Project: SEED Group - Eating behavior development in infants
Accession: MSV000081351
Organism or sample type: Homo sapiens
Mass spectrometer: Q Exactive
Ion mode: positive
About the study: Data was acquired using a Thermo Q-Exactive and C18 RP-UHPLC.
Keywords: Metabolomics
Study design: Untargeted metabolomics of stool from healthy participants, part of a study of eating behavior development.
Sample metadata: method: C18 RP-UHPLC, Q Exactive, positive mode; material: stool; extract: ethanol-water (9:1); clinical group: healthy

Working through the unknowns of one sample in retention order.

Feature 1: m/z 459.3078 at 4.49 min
459.3079:100.0 <C26H44NaO5+ (precursor)>, 89.0597:37.0, 199.1328:28.1 <C11H19O3+>, 133.0859:19.0, 109.1011:10.5 <C8H13+>, 67.0546:9.0 <C5H7+>, 87.0440:6.4 <C4H7O2+>, 73.0287:6.3 <C3H5O2+>, 159.1167:5.2 <C12H15+>, 177.1124:4.9
ID: Tentative composition C26H44NaO5+. Another ion of the same compound would help confirm this.

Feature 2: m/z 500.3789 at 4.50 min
59.0496:100.0 <C3H7O+>, 117.0910:41.0 <C6H13O2+>, 175.1329:14.2 <C9H19O3+>, 57.0340:6.0 <C3H5O+>, 233.1747:4.9 <C12H25O4+>, 115.0753:3.4, 143.1066:3.3, 447.3484:2.8, 89.0597:2.4, 99.0804:1.8
ID: Likely PPG (8), CC(O)COC(C)COC(C)COC(C)COC(C)COC(C)COC(C)COC(C)CO (C24H50O9, [M+NH4]+).
Chance of each structure for C24H50O9 [M+NH4]+: 0.72 PPG (8), CC(O)COC(C)COC(C)COC(C)COC(C)COC(C)COC(C)COC(C)CO | 0.06 CC(O)COC(C)COC(C)COC(C)COCC(C)OCC(C)OCC(C)OCC(C)O | 0.22 something else

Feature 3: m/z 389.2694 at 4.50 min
353.2477:100.0 <C24H33O2+ loss of 2 H2O>, 335.2366:74.8 <C24H31O+ loss of 3 H2O>, 371.2597:39.5 <C24H35O3+ loss of H2O>, 89.0597:36.1, 317.2263:27.7 <C24H29+ loss of H8O4>, 271.1694:24.1 <C18H23O2+>, 95.0855:22.4 <C7H11+>, 235.1484:22.4, 133.0860:21.4, 245.1534:21.4 <C16H21O2+>
ID: Likely CC(CCC(=O)O)C1CCC2C3C(O)C(O)C4CC(O)CCC4(C)C3CC(O)C12C or a close isomer (C24H40O6, [M+H-2H2O]+).
Chance of each structure: 0.11 3beta,7alpha,12alpha-Trihydroxychol-5-en-24-oic Acid, CC(CCC(=O)O)C1CCC2C3C(O)C=C4CC(O)CCC4(C)C3CC(O)C12C as [M+H-H2O]+ | 0.05 CC(CCC(=O)O)C1CCC2C3C(O)C(O)C4CC(O)CCC4(C)C3CC(O)C12C as [M+H-2H2O]+ | 0.04 CC(CCC(=O)O)C1CCC2C3C(=O)C(O)C4CC(O)CCC4(C)C3CCC12C as [M+H-H2O]+ | 0.80 something else

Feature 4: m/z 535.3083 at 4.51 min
89.0598:100.0 <C4H9O2+>, 133.0860:50.4, 73.0286:34.5 <C3H5O2+>, 87.0442:26.1 <C4H7O2+>, 102.0675:22.7, 172.9425:20.7, 535.3016:19.9, 471.1732:19.4, 177.1118:17.4 <C8H17O4+>, 213.9694:17.3
ID: Tentatively CCCCCC(=O)OCCOCCOCCOCCOCCOCCOCCOCCOCCO (C24H48O11, [M+Na]+). Another ion of the same compound would help confirm this.

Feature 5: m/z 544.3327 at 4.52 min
143.1067:100.0 <C8H15O2+>, 89.0597:39.1 <C4H9O2+>, 133.0859:20.1, 103.0389:11.1 <C4H7O3+>, 87.0441:9.7 <C4H7O2+>, 73.0286:9.5 <C3H5O2+>, 243.1589:7.7 <C13H23O4+>, 177.1120:7.5 <C8H17O4+>, 244.1623:6.5, 102.0676:4.1
ID: Likely CCCCCC(=O)OCCOCCOCCOCCOCCOCCOCCOCCOCC(=O)O (C24H46O12, [M+NH4]+).
Chance of each structure for C24H46O12 [M+NH4]+: 0.73 CCCCCC(=O)OCCOCCOCCOCCOCCOCCOCCOCCOCC(=O)O | 0.27 something else

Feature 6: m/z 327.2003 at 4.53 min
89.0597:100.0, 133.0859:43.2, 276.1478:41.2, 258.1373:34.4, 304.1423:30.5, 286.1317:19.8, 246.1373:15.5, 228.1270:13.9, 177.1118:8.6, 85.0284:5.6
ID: Tentatively heptaethylene glycol, OCCOCCOCCOCCOCCOCCOCCO (C14H30O8, [M+H]+). Much of the strong signal is not assigned to this ion.

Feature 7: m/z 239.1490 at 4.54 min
89.0597:100.0 <C4H9O2+>, 133.0859:36.3, 198.0013:10.5, 216.0120:9.7, 84.9598:7.2, 234.9609:6.0, 239.1464:4.6 <C10H23O6+ (precursor)>, 123.0802:4.1 <C8H11O+>, 81.0699:3.8, 177.1123:3.0
ID: Likely pentaethylene glycol, OCCOCCOCCOCCOCCO (C10H22O6, [M+H]+).
Chance of each structure for C10H22O6 [M+H]+: 0.85 pentaethylene glycol, OCCOCCOCCOCCOCCO | 0.15 something else

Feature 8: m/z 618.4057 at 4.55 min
143.1066:100.0 <C8H15O2+>, 89.0597:16.7 <C4H9O2+>, 133.0858:10.2, 144.1099:3.9, 71.0858:2.8, 177.1121:2.2, 99.0803:2.0, 87.0441:1.9, 187.1325:1.9
ID: Likely CCCCCC(=O)OCCOCCOCCOCCOCCOCCOCCOCCOCCOCCOCCO (C28H56O13, [M+NH4]+).
Chance of each structure for C28H56O13 [M+NH4]+: 0.72 CCCCCC(=O)OCCOCCOCCOCCOCCOCCOCCOCCOCCOCCOCCO | 0.03 CCC(C)(C)C(=O)OCCOCCOCCOCCOCCOCCOCCOCCOCCOCCOCCO | 0.25 something else

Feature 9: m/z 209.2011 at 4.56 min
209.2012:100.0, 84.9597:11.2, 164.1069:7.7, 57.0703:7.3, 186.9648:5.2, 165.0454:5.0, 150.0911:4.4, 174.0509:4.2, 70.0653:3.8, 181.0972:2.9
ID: Tentative composition C13H25N2+. A better scan would help confirm this.

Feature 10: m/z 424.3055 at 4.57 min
353.2476:100.0 <C24H33O2+ loss of H9NO3>, 335.2365:50.0 <C24H31O+ loss of H11NO4>, 371.2581:35.7 <C24H35O3+ loss of 2 H2O + NH3>, 271.1689:29.5, 317.2261:20.6, 389.2685:19.6 <C24H37O4+ loss of H2O + NH3>, 253.1583:17.9, 245.1534:17.9, 235.1481:17.8, 227.1430:10.9 <C16H19O+>
ID: Tentatively 7-Ketodeoxycholic acid, CC(CCC(=O)O)C1CCC2C3C(=O)CC4CC(O)CCC4(C)C3CC(O)C12C (C24H38O5, [M+NH4]+).
Chance of each structure for C24H38O5 [M+NH4]+: 0.67 7-Ketodeoxycholic acid, CC(CCC(=O)O)C1CCC2C3C(=O)CC4CC(O)CCC4(C)C3CC(O)C12C | 0.33 something else

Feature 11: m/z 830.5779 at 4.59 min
353.2477:100.0 <C24H33O2+>, 389.2686:55.6 <C24H37O4+>, 371.2583:41.0 <C24H35O3+>, 335.2365:34.5 <C24H31O+>, 271.1690:21.8 <C18H23O2+>, 81.0336:17.4 <C5H5O+>, 407.2789:13.3 <C24H39O5+>, 424.3062:12.8 <C24H42NO5+>, 354.2508:12.7, 317.2260:12.0 <C24H29+>
ID: Tentative composition C48H80NO10+. Another ion of the same compound would help confirm this.

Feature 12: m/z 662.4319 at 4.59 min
143.1066:100.0 <C8H15O2+>, 89.0597:20.7 <C4H9O2+>, 133.0858:11.3, 144.1100:4.3, 71.0858:3.5, 87.0441:2.6, 177.1120:2.6, 187.1326:2.3, 99.0804:1.9
ID: Likely CCCCCC(=O)OCCOCCOCCOCCOCCOCCOCCOCCOCCOCCOCCOCCO (C30H60O14, [M+NH4]+).
Chance of each structure for C30H60O14 [M+NH4]+: 0.74 CCCCCC(=O)OCCOCCOCCOCCOCCOCCOCCOCCOCCOCCOCCOCCO | 0.26 something else

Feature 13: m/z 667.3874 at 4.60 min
667.3867:100.0 <C30H60NaO14+ (precursor)>, 89.0597:38.1 <C4H9O2+>, 133.0859:14.3, 87.0439:12.8 <C4H7O2+>, 73.0286:6.3 <C3H5O2+>, 79.0544:5.7 <C6H7+>, 177.1122:5.3 <C8H17O4+>, 83.0492:5.2 <C5H7O+>, 131.0853:4.8 <C10H11+>, 81.0338:3.0 <C5H5O+>
ID: Tentatively CCCCCC(=O)OCCOCCOCCOCCOCCOCCOCCOCCOCCOCCOCCOCCO (C30H60O14, [M+Na]+). Likely class: Fatty Acyls. Another ion of the same compound would help confirm this.

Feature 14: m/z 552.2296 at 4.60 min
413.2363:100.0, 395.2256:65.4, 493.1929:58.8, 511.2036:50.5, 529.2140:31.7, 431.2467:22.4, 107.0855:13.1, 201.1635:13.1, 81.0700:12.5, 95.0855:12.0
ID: Fragments with one fitting formula: 107.0855 C8H11+, 95.0855 C7H11+, 81.0700 C6H9+.

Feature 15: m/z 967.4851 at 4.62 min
397.2715:100.0 <C24H38NaO3+>, 81.0336:11.1 <C5H5O+>, 398.2748:10.0, 379.2610:7.3 <C24H36NaO2+>, 79.0544:5.5 <C6H7+>, 415.2825:4.8, 83.0493:4.8 <C5H7O+>, 131.0856:4.5 <C10H11+>, 91.0542:4.3 <C7H7+>, 95.0491:3.9
ID: [2M+Na]+ of C24H40O7S; a weak lead is CC(CCC(=O)O)C1CCC2C3CCC4CC(OS(=O)(=O)O)CCC4(C)C3CC(O)C12C or something close to it. Another ion of the same compound would help confirm this.

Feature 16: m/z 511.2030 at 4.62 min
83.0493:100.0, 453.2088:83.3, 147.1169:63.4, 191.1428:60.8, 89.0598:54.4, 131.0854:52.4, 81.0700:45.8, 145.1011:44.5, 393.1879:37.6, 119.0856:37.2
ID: Candidate ion formulas, none certain: C22H31N4O10+ 0.09. Fragments with one fitting formula: 147.1169 C11H15+, 145.1011 C11H13+, 131.0854 C10H11+, 119.0856 C9H11+, 89.0598 C4H9O2+, 83.0493 C5H7O+, 81.0700 C6H9+. Possible markers: 89.0598 (polyethylene glycol unit).

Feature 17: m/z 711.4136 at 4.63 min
711.4150:100.0 <C32H64NaO15+ (precursor)>, 89.0597:71.1 <C4H9O2+>, 81.0336:44.5 <C5H5O+>, 133.0860:38.7, 79.0543:36.4 <C6H7+>, 83.0494:26.8 <C5H7O+>, 95.0494:24.5 <C6H7O+>, 131.0857:23.6 <C10H11+>, 87.0440:22.0 <C4H7O2+>, 93.0700:21.4 <C7H9+>
ID: C32H64NaO15+; most likely C32H64O15 as [M+Na]+. No structure assigned. Another ion of the same compound would help confirm this.

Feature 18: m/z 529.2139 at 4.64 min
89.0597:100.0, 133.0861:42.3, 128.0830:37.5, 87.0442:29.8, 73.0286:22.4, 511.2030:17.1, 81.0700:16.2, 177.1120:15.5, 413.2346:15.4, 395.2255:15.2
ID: Candidate ion formulas, none certain: C21H37O15+ 0.76. Top candidate: [M+H]+ of C21H36O15. Under C21H37O15+: peaks explained: 511.2030 C21H35O14+, 177.1120 C8H17O4+, 89.0597 C4H9O2+, 87.0442 C4H7O2+, 81.0700 C6H9+, 73.0286 C3H5O2+. Mass differences fit H2O to 511.2030.

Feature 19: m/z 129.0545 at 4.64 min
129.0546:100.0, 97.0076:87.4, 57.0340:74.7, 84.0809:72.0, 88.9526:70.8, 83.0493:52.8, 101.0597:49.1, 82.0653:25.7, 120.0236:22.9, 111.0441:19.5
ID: Mass differences fit H2O to 111.0441, CO to 101.0597, CH2O2 to 83.0493. Fragments with one fitting formula: 111.0441 C6H7O2+, 101.0597 C5H9O2+, 83.0493 C5H7O+, 57.0340 C3H5O+.

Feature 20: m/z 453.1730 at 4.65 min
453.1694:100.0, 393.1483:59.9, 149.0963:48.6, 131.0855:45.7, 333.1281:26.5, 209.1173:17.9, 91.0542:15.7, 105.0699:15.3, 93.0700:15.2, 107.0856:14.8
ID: Fragments with one fitting formula: 149.0963 C10H13O+, 131.0855 C10H11+, 107.0856 C8H11+, 105.0699 C8H9+, 93.0700 C7H9+, 91.0542 C7H7+. Possible markers: 91.0542 (benzyl or tropylium).

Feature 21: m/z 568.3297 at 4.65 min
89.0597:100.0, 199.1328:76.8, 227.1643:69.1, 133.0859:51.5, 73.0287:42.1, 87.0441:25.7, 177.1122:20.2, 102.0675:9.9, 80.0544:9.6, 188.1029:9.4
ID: Candidate ion formulas, none certain: C30H50NO7S+ 0.37. Fragments with one fitting formula: 89.0597 C4H9O2+, 87.0441 C4H7O2+, 73.0287 C3H5O2+. Possible markers: 89.0597 (polyethylene glycol unit).

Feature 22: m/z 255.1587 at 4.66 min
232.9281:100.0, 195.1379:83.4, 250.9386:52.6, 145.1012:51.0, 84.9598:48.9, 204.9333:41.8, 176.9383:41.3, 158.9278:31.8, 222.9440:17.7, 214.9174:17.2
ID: Composition C14H23O4+; not identified further. A better scan would help confirm this. Much of the strong signal is not assigned to this ion.

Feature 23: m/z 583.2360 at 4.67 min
143.0856:100.0 <C11H11+>, 89.0597:70.4 <C4H9O2+>, 583.2355:63.8 <C26H40NaO13+ (precursor)>, 95.0491:47.9 <C6H7O+>, 523.2144:47.1 <C24H36NaO11+ loss of C2H4O2>, 201.1273:43.8 <C14H17O+>, 133.0859:33.1, 117.0698:30.9 <C9H9+>, 463.1937:30.3 <C22H32NaO9+>, 403.1725:25.5 <C20H28NaO7+>
ID: Tentative composition C26H40NaO13+.

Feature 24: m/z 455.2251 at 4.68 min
455.2248:100.0 <C21H36NaO9+ (precursor)>, 85.0649:86.6 <C5H9O+>, 395.2048:67.2 <C19H32NaO7+ loss of C2H4O2>, 133.1012:31.4, 335.1824:26.2 <C17H28NaO5+>, 119.0855:26.1 <C9H11+>, 95.0856:24.8 <C7H11+>, 71.0495:20.0 <C4H7O+>, 175.1481:19.9 <C13H19+>, 91.0542:16.5 <C7H7+>
ID: C21H36NaO9+; most likely C21H36O9 as [M+Na]+. No structure assigned.

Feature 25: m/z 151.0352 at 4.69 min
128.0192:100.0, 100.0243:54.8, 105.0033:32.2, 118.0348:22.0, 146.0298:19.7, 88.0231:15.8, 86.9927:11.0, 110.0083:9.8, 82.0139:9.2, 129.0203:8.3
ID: Likely magnesium adduct ion: MgC5H7N2O2+. A better scan would help confirm this.

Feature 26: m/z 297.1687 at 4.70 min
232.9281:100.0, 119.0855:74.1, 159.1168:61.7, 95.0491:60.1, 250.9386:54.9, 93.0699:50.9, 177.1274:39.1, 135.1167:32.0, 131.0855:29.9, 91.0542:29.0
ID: Mass differences fit C6H10O5 to 135.1167. Fragments with one fitting formula: 159.1168 C12H15+, 135.1167 C10H15+, 131.0855 C10H11+, 119.0855 C9H11+, 95.0491 C6H7O+, 93.0699 C7H9+, 91.0542 C7H7+. Possible markers: 91.0542 (benzyl or tropylium).

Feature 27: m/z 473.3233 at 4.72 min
473.3242:100.0 <C27H46NaO5+ (precursor)>, 143.1066:13.2 <C8H15O2+>, 89.0597:9.8, 133.0860:4.5, 102.0914:4.4, 251.1249:3.3 <C12H20NaO4+>, 87.0441:3.0 <C4H7O2+>, 173.1317:2.5 <C13H17+>, 81.0700:2.2 <C6H9+>, 301.1079:1.9
ID: C27H46NaO5+; most likely C27H46O5 as [M+Na]+. No structure assigned. A better scan would help confirm this.

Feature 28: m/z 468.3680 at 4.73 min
347.2217:100.0, 379.2997:92.6 <C27H39O+ loss of H11NO4>, 397.3102:76.2 <C27H41O2+ loss of H9NO3>, 89.0597:52.8, 165.0909:49.7 <C10H13O2+>, 415.3205:48.8 <C27H43O3+ loss of 2 H2O + NH3>, 109.1011:34.4 <C8H13+>, 81.0700:33.0 <C6H9+>, 257.1746:29.7 <C14H25O4+>, 361.2877:29.4
ID: C27H50NO5+; most likely C27H46O5 as [M+NH4]+. No structure assigned.

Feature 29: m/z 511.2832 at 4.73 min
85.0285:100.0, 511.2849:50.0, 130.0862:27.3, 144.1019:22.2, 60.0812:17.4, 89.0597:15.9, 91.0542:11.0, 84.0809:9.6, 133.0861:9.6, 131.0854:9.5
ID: Candidate ion formulas, none certain: C26H43N2O6S+ 0.67. Under C26H43N2O6S+: peaks explained: 144.1019 C7H14NO2+, 131.0854 C10H11+, 130.0862 C6H12NO2+, 91.0542 C7H7+, 85.0285 C4H5O2+, 84.0809 C5H10N+, 60.0812 C3H10N+.

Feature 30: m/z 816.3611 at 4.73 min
385.0922:100.0 <C20H17O8+>, 89.0598:98.0 <C4H9O2+>, 429.1179:88.9 <C22H21O9+>, 133.0859:57.9, 193.0495:45.1 <C10H9O4+>, 81.0337:31.8 <C5H5O+>, 237.0758:21.5 <C12H13O5+>, 79.0544:19.7 <C6H7+>, 83.0493:18.9 <C5H7O+>, 473.1454:15.6
ID: C38H58NO18+; most likely C38H54O18 as [M+NH4]+. No structure assigned.

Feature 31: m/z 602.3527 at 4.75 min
355.2632:100.0, 89.0597:53.4 <C4H9O2+>, 373.2742:36.5 <C24H37O3+>, 133.0859:27.2, 141.0181:26.4 <C6H5O4+>, 87.0441:19.6 <C4H7O2+>, 337.2517:18.4, 73.0287:11.3 <C3H5O2+>, 159.1167:10.7 <C12H15+>, 356.2658:8.9
ID: Composition C30H52NO11+; not identified further.

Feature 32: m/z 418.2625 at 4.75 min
95.0855:100.0 <C7H11+>, 81.0700:97.0 <C6H9+>, 279.2314:69.0 <C18H31O2+>, 67.0545:59.8 <C5H7+>, 109.1012:50.4 <C8H13+>, 123.1168:39.3 <C9H15+>, 88.0393:37.0 <C3H6NO2+>, 122.0270:30.5 <C3H8NO2S+>, 161.1326:27.1 <C12H17+>, 400.2517:23.3 <C21H38NO4S+ loss of H2O>
ID: C21H40NO5S+; most likely C21H39NO5S as [M+H]+. No structure assigned.
Chance of each structure for C21H39NO5S [M+H]+: 0.12 CCCCCC(O)C(CC=CCCCCCCCC(=O)O)SCC(N)C(=O)O (in silico) | 0.88 something else

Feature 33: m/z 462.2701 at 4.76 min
145.1012:100.0 <C11H13+>, 74.0603:88.2, 173.1324:79.1 <C13H17+>, 131.0855:44.2 <C10H11+>, 117.0698:42.9 <C9H9+>, 89.0598:31.6 <C4H9O2+>, 95.0856:30.8 <C7H11+>, 79.0544:28.4 <C6H7+>, 67.0545:25.7 <C5H7+>, 91.0541:23.6 <C7H7+>
ID: Tentative composition C22H40NO9+. Another ion of the same compound would help confirm this.

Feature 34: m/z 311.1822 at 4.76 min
311.1825:100.0 <C15H28NaO5+ (precursor)>, 109.1012:34.7 <C8H13+>, 95.0855:27.7 <C7H11+>, 251.1618:19.0 <C13H24NaO3+ loss of C2H4O2>, 251.1253:12.2 <C12H20NaO4+ loss of C3H8O>, 81.0700:10.1 <C6H9+>, 67.0546:8.4 <C5H7+>, 169.1588:7.0 <C11H21O+>, 288.9273:6.8, 293.2584:6.4
ID: C15H28NaO5+; most likely C15H28O5 as [M+Na]+. No structure assigned. A better scan would help confirm this.
